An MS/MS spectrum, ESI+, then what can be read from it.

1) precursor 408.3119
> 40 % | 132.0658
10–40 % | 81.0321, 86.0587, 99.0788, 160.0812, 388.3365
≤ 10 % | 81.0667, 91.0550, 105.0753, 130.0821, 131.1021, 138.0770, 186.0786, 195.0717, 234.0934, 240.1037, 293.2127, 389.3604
Tentative composition C24H42NO4+. Retention time: 278 s.
Peaks: m/z 132.0658 C5H10NO3+; m/z 91.0550 C7H7+; m/z 86.0587 C4H8NO+; m/z 81.0321 C5H5O+

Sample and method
Sample origin: Homo sapiens
Mass spectrometer: maXis
Study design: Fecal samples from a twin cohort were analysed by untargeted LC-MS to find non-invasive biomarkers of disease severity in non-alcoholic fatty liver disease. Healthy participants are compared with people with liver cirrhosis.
Material: feces
Clinical group: healthy
Method: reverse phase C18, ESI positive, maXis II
Extract: methanol-water (1:1)
Dataset: twin study
